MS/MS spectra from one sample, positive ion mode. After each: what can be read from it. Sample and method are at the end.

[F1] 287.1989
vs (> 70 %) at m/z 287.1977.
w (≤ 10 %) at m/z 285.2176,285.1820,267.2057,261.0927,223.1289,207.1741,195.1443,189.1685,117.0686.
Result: Tentative composition C17H28NaO2+. This ion alone may not settle the call. RT 465 s.

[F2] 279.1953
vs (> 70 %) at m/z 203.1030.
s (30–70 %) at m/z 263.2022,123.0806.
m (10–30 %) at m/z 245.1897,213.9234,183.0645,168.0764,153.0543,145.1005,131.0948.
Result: Tentative composition C17H27O3+. Much of the strong signal is not assigned to this ion. RT 212 s.

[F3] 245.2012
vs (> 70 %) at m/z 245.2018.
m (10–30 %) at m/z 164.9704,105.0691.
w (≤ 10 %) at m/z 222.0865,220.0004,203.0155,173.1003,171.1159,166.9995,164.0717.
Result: Likely 4-(Dimethylamino)-2-isopropyl-2-phenylvaleronitrile, CC(CC(C#N)(c1ccccc1)C(C)C)N(C)C (C16H24N2, [M+H]+). RT 191 s.

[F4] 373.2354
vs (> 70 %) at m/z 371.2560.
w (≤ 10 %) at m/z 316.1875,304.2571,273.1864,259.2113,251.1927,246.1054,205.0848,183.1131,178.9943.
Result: Tentative composition C21H34NaO4+. This ion alone may not settle the call. Much of the strong signal is not assigned to this ion. RT 474 s.

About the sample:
Sample origin: Cyanobacteria
Mass spectrometer: maXis
Preparation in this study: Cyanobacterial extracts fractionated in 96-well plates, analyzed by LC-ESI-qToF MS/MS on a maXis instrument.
Method: LC-ESI-qToF MS/MS, maXis
Title: Cyanobacteria
Accession: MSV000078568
